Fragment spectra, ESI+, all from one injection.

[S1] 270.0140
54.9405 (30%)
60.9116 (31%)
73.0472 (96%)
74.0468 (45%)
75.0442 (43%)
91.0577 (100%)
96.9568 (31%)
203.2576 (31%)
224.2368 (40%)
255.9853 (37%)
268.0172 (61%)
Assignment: Likely siloxane background ion. This scan alone may not settle the call. tR 8 s.

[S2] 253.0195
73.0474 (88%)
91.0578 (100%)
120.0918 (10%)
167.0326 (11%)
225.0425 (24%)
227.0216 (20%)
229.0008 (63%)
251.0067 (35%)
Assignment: Reads as iron adduct ion (FeC7H17O4S+). tR 10 s.

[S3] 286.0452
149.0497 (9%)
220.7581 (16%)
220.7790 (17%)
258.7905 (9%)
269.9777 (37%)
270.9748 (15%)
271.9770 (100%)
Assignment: Likely inorganic or metal-containing ion. This scan alone may not settle the call. tR 11 s.

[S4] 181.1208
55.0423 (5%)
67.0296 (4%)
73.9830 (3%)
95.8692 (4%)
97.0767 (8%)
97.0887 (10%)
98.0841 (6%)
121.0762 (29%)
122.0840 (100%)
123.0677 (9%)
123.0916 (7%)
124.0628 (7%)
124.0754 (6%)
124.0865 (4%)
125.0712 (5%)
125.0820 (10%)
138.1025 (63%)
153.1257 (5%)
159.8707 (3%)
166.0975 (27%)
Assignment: Low-mass fragments fit 166.0975 C8H12N3O+, 138.1025 C7H12N3+, 125.0820 C5H9N4+, 125.0712 C6H9N2O+, 124.0754 C7H10NO+, 123.0916 C7H11N2+, 121.0762 C7H9N2+. tR 11 s.

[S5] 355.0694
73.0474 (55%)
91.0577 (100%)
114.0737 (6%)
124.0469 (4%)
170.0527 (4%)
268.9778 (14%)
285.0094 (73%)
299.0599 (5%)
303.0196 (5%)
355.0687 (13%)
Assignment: Likely siloxane background ion. tR 12 s.

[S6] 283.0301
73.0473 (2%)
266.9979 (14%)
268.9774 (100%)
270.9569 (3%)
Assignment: Likely inorganic or metal-containing ion. tR 13 s.

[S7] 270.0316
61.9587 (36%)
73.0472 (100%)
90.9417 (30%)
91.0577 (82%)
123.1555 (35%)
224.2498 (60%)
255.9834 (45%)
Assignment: Likely siloxane background ion. This scan alone may not settle the call. tR 15 s.

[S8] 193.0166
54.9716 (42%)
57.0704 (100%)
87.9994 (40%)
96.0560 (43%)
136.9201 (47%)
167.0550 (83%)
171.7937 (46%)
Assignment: Likely siloxane background ion. This scan alone may not settle the call. tR 17 s.

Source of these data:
Sample origin: Synechococcus elongatus
MS platform: Q Exactive HF
Preparation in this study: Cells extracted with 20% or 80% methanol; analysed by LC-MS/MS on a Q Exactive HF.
Sample metadata: strain: PCC 7942; genotype: cutA knockout; extract: 20% methanol
Data set: Non-targeted metabolomics of Escherichia coli and Synechococcus elongatus cell extract WT and deltacutA mutant
